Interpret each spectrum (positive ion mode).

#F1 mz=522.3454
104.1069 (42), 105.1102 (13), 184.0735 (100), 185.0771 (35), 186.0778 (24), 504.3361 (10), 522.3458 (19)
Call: Tentatively the lipid LPC 18:2 (C26H50NO7P, [M+H]+). The selected precursor is its M+2 isotope peak. Estimated probability 0.66. RT = 411 s

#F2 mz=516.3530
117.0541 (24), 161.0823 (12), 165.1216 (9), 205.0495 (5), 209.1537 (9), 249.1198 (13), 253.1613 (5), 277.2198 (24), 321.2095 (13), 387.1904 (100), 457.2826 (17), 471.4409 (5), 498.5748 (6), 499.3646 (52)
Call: Ion formula probably C27H50NO8+. RT = 386 s

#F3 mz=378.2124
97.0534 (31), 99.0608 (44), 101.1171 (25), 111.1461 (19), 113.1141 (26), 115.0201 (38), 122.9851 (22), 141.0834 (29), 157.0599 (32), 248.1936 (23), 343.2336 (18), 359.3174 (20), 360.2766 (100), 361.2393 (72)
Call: No formula scored well. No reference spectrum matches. RT = 396 s

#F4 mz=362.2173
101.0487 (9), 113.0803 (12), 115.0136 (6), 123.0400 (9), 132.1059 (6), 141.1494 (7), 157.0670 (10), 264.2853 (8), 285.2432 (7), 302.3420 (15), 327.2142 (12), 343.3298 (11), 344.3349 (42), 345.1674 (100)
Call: The ion is C17H32NO7+. This scan alone may not settle the call. RT = 425 s

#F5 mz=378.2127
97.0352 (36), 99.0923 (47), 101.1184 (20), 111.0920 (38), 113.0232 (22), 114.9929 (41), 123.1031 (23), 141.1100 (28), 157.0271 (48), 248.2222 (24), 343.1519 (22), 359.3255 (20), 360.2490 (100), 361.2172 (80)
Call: Small ions: 113.0232 C5H5O3+, 111.0920 C6H11N2+, 99.0923 C5H11N2+. No formula scored well. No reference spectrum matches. RT = 348 s

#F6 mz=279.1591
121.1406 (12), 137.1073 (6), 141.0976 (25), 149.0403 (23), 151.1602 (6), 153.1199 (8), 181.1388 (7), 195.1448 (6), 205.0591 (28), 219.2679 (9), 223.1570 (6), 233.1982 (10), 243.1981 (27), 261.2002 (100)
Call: The ion is C16H23O4+. This scan alone may not settle the call. Some main peaks are unassigned, so the spectrum may be mixed. RT = 360 s

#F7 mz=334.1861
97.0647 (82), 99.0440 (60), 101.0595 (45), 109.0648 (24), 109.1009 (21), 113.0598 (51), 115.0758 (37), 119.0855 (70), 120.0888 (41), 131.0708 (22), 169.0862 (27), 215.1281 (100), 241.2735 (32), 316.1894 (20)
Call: Ion C15H28NO7+, likely [M+NH4]+ of C15H24O7; structure open. This scan alone may not settle the call. Estimated probability 0.75. RT = 423 s.
Peak formulas, by exact mass: 97.0647 C6H9O+ | 99.0440 C5H7O2+ | 101.0595 C5H9O2+ | 109.0648 C7H9O+ | 109.1009 C8H13+ | 113.0598 C6H9O2+ | 115.0758 C6H11O2+ | 119.0855 C9H11+ | 131.0708 C6H11O3+ | 169.0862 C9H13O3+ loss of C6H15NO4 | 215.1281 C11H19O4+ loss of C4H9NO3

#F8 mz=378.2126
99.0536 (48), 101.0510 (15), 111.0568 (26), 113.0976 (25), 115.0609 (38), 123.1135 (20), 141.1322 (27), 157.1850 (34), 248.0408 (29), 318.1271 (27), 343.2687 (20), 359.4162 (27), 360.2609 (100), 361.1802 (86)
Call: Ion formula probably C17H32NO8+. This scan alone may not settle the call. RT = 428 s

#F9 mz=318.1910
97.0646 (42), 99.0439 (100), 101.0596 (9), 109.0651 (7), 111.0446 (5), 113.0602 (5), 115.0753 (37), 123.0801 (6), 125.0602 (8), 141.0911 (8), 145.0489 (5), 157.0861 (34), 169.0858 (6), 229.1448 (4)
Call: Ion C15H28NO6+, likely [M+NH4]+ of C15H24O6; structure open. Estimated probability 0.88. RT = 389 s.
Ranked candidates for C15H24O6 [M+NH4]+: CC=COC1C(C2COC(C)(C)O2)OC2OC(C)(C)OC21: 11% | something else: 89%
Peak formulas, by exact mass: 97.0646 C6H9O+ | 99.0439 C5H7O2+ | 101.0596 C5H9O2+ | 109.0651 C7H9O+ | 111.0446 C6H7O2+ | 113.0602 C6H9O2+ | 115.0753 C6H11O2+ | 123.0801 C8H11O+ loss of C7H17NO5 | 125.0602 C7H9O2+ loss of C8H19NO4 | 141.0911 C8H13O2+ loss of C7H15NO4 | 145.0489 C6H9O4+ loss of C9H19NO2 | 157.0861 C8H13O3+ loss of C7H15NO3 | 169.0858 C9H13O3+ loss of C6H15NO3

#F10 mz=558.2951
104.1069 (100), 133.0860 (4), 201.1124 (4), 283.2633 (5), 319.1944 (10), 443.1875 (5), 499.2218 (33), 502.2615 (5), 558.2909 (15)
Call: Tentatively the lipid LPC 18:2 (C26H50NO7P, [M+K]+). This ion alone may not settle the call. Estimated probability 0.65. RT = 418 s.
Peak formulas, by exact mass: 104.1069 C5H14NO+ | 201.1124 C10H17O4+ | 283.2633 C18H35O2+ | 499.2218 C23H41KO7P+ loss of C3H9N | 558.2909 C26H50KNO7P+ precursor

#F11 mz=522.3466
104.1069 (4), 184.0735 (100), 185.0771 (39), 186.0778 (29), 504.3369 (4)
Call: Tentatively the lipid LPC 18:2 (C26H50NO7P, [M+H]+). The selected precursor is its M+2 isotope peak. Estimated probability 0.66. RT = 402 s

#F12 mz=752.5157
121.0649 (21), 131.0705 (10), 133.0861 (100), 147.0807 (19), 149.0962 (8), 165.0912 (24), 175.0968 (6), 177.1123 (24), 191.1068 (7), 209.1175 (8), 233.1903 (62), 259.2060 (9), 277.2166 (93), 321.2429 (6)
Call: Tentatively CC(C)(C)CC(C)(C)c1ccc(OCCOCCOCCOCCOCCOCCOCCOCCOCCOCCOCCOCCO)cc1 or a related isomer (C38H70O13, [M+NH4]+). Estimated probability 0.51. RT = 330 s.
Ranked candidates for C38H70O13 [M+NH4]+: CC(C)(C)CC(C)(C)c1ccc(OCCOCCOCCOCCOCCOCCOCCOCCOCCOCCOCCOCCO)cc1: 42% | CCCCCCCCc1ccc(OCCOCCOCCOCCOCCOCCOCCOCCOCCOCCOCCOCCO)cc1: 17% | something else: 41%
Peak formulas, by exact mass: 121.0649 C8H9O+ | 131.0705 C6H11O3+ | 133.0861 C6H13O3+ | 147.0807 C10H11O+ | 149.0962 C10H13O+ | 165.0912 C10H13O2+ | 175.0968 C8H15O4+ | 177.1123 C8H17O4+ | 191.1068 C12H15O2+ | 209.1175 C12H17O3+ | 233.1903 C16H25O+ | 259.2060 C18H27O+ | 277.2166 C18H29O2+ | 321.2429 C20H33O3+

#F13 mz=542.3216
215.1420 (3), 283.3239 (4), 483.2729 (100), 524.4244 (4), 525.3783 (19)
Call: Ion C26H50NNaO7P+, likely [M+Na]+ of C26H50NO7P; structure open. Class: Glycerophospholipids. This scan alone may not settle the call. Estimated probability 0.92. RT = 422 s

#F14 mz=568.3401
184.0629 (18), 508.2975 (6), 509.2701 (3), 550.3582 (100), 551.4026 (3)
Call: Ion formula probably C30H51NO7P+. This scan alone may not settle the call. Some main peaks are unassigned, so the spectrum may be mixed. RT = 402 s

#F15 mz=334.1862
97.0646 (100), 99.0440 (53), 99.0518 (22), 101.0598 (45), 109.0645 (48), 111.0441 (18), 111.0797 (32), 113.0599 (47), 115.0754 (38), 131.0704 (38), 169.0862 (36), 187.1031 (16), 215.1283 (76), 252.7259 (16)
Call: Ion C15H28NO7+, likely [M+NH4]+ of C15H24O7; structure open. This scan alone may not settle the call. Estimated probability 0.73. RT = 393 s.
Peak formulas, by exact mass: 97.0646 C6H9O+ | 99.0440 C5H7O2+ | 101.0598 C5H9O2+ | 109.0645 C7H9O+ | 111.0441 C6H7O2+ | 111.0797 C7H11O+ | 113.0599 C6H9O2+ | 115.0754 C6H11O2+ | 131.0704 C6H11O3+ | 169.0862 C9H13O3+ loss of C6H15NO4 | 215.1283 C11H19O4+ loss of C4H9NO3

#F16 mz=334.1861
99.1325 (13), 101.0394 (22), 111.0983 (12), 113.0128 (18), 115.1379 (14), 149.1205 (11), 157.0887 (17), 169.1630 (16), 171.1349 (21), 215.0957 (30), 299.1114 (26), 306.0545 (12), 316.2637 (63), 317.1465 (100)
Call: The ion is C15H28NO7+. This scan alone may not settle the call. RT = 424 s

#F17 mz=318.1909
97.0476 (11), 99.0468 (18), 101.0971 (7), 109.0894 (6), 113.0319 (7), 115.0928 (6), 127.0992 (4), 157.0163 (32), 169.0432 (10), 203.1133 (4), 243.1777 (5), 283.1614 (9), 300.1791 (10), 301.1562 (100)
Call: The ion is C15H28NO6+. This scan alone may not settle the call. Some main peaks are unassigned, so the spectrum may be mixed. RT = 332 s

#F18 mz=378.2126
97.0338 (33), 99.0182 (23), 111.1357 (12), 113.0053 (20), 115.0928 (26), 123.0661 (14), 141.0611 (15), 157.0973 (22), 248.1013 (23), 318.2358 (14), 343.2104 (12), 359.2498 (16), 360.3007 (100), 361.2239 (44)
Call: Small ions: 157.0973 C7H13N2O2+. No formula scored well. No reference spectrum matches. RT = 407 s

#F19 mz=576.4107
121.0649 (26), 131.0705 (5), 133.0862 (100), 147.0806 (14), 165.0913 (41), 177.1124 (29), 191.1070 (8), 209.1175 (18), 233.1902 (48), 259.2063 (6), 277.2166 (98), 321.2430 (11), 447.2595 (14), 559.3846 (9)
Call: Tentatively Anapoe-X-114, CC(C)(C)CC(C)(C)c1ccc(OCCOCCOCCOCCOCCOCCOCCOCCO)cc1 (C30H54O9, [M+NH4]+). Class: Benzene and substituted derivatives. Estimated probability 0.61. RT = 358 s.
Ranked candidates for C30H54O9 [M+NH4]+: Anapoe-X-114, CC(C)(C)CC(C)(C)c1ccc(OCCOCCOCCOCCOCCOCCOCCOCCO)cc1: 61% | something else: 39%
Peak formulas, by exact mass: 121.0649 C8H9O+ | 131.0705 C6H11O3+ | 133.0862 C6H13O3+ | 147.0806 C10H11O+ | 165.0913 C10H13O2+ | 177.1124 C8H17O4+ | 191.1070 C12H15O2+ | 209.1175 C12H17O3+ | 233.1902 C16H25O+ | 259.2063 C18H27O+ | 277.2166 C18H29O2+ | 447.2595 C22H39O9+ loss of C8H19N | 559.3846 C30H55O9+ loss of NH3

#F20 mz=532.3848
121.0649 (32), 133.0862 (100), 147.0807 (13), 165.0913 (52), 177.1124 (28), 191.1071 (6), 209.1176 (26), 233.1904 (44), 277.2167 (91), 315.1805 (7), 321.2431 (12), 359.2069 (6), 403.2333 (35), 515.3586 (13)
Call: [M+NH4]+ of C28H50O8, probably CC(C)(C)CC(C)(C)c1ccc(OCCOCCOCCOCCOCCOCCOCCO)cc1. Estimated probability 0.74. RT = 356 s.
Ranked candidates for C28H50O8 [M+NH4]+: CC(C)(C)CC(C)(C)c1ccc(OCCOCCOCCOCCOCCOCCOCCO)cc1: 74% | something else: 26%
Peak formulas, by exact mass: 121.0649 C8H9O+ | 147.0807 C10H11O+ | 165.0913 C10H13O2+ | 191.1071 C12H15O2+ | 209.1176 C12H17O3+ | 233.1904 C16H25O+ | 277.2167 C18H29O2+ | 315.1805 C16H27O6+ | 359.2069 C18H31O7+ loss of C10H23NO | 403.2333 C20H35O8+ loss of C8H19N | 515.3586 C28H51O8+ loss of NH3

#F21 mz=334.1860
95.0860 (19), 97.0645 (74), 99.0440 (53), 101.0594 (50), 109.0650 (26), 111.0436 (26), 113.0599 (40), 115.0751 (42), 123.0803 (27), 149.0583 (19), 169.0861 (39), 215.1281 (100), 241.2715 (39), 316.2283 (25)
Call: Ion formula probably C15H28NO7+. This scan alone may not settle the call. Estimated probability 0.85. RT = 434 s.
Peak formulas, by exact mass: 95.0860 C7H11+ | 97.0645 C6H9O+ | 99.0440 C5H7O2+ | 101.0594 C5H9O2+ | 109.0650 C7H9O+ | 111.0436 C6H7O2+ | 113.0599 C6H9O2+ | 115.0751 C6H11O2+ | 123.0803 C8H11O+ | 169.0861 C9H13O3+ loss of C6H15NO4 | 215.1281 C11H19O4+ loss of C4H9NO3

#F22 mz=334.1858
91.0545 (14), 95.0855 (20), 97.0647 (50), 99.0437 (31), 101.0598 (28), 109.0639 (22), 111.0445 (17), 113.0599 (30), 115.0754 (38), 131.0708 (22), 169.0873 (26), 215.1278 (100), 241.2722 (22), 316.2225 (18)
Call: Ion C15H28NO7+, likely [M+NH4]+ of C15H24O7; structure open. This scan alone may not settle the call. Estimated probability 0.73. RT = 408 s.
Peak formulas, by exact mass: 91.0545 C7H7+ | 95.0855 C7H11+ | 97.0647 C6H9O+ | 99.0437 C5H7O2+ | 101.0598 C5H9O2+ | 109.0639 C7H9O+ | 111.0445 C6H7O2+ | 113.0599 C6H9O2+ | 115.0754 C6H11O2+ | 131.0708 C6H11O3+ | 215.1278 C11H19O4+ loss of C4H9NO3

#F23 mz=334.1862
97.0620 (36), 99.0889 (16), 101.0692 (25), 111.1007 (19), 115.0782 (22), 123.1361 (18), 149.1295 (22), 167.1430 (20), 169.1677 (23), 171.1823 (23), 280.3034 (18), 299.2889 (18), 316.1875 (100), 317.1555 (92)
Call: Ion formula probably C15H28NO7+. This scan alone may not settle the call. RT = 393 s

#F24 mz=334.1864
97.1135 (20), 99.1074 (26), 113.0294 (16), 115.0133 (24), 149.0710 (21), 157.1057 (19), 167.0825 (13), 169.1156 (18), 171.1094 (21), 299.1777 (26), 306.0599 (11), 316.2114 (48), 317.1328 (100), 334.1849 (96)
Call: Ion formula probably C15H28NO7+. This scan alone may not settle the call. Some main peaks are unassigned, so the spectrum may be mixed. RT = 328 s

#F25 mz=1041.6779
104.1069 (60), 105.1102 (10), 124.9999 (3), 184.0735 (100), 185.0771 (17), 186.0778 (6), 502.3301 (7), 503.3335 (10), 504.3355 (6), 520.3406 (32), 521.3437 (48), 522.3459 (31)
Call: Ion formula probably C52H101N2O14P2+. The selected precursor is its M+2 isotope peak. Estimated probability 0.75. RT = 415 s

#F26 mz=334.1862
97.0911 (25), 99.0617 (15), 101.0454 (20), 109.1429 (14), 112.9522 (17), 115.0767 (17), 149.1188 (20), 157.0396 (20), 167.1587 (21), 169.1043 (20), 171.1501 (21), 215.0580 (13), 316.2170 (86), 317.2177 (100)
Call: The ion is C15H28NO7+. This scan alone may not settle the call. RT = 382 s

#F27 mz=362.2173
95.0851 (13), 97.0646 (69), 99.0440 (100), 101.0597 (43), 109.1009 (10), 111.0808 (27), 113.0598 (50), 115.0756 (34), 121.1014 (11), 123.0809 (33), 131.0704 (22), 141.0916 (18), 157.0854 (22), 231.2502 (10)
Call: Ion C17H32NO7+, likely [M+NH4]+ of C17H28O7; structure open. Estimated probability 0.79. RT = 328 s.
Peak formulas, by exact mass: 95.0851 C7H11+ | 97.0646 C6H9O+ | 99.0440 C5H7O2+ | 101.0597 C5H9O2+ | 109.1009 C8H13+ | 111.0808 C7H11O+ | 113.0598 C6H9O2+ | 115.0756 C6H11O2+ | 121.1014 C9H13+ | 123.0809 C8H11O+ | 131.0704 C6H11O3+ | 141.0916 C8H13O2+ | 157.0854 C8H13O3+

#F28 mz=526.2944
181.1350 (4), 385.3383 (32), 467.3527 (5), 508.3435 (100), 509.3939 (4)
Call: The ion is C27H45NO7P+. This scan alone may not settle the call. RT = 406 s

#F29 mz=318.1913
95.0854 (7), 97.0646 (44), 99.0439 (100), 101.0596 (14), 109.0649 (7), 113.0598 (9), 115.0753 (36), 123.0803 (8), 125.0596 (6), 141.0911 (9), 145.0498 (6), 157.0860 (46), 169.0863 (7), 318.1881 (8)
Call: Ion C15H28NO6+, likely [M+NH4]+ of C15H24O6; structure open. Estimated probability 0.88. RT = 425 s.
Ranked candidates for C15H24O6 [M+NH4]+: CC=COC1C(C2COC(C)(C)O2)OC2OC(C)(C)OC21: 11% | something else: 89%
Peak formulas, by exact mass: 95.0854 C7H11+ | 97.0646 C6H9O+ | 99.0439 C5H7O2+ | 101.0596 C5H9O2+ | 109.0649 C7H9O+ | 113.0598 C6H9O2+ | 115.0753 C6H11O2+ | 123.0803 C8H11O+ loss of C7H17NO5 | 125.0596 C7H9O2+ loss of C8H19NO4 | 141.0911 C8H13O2+ loss of C7H15NO4 | 145.0498 C6H9O4+ loss of C9H19NO2 | 157.0860 C8H13O3+ loss of C7H15NO3 | 169.0863 C9H13O3+ loss of C6H15NO3 | 318.1881 C15H28NO6+ precursor

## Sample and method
Species: Homo sapiens
Acquired on: LTQ Velos ETD
Sample metadata: material: blood plasma; clinical group: reference population, no known metabolic disease; method: LC-MS/MS lipidomics positive mode
Dataset: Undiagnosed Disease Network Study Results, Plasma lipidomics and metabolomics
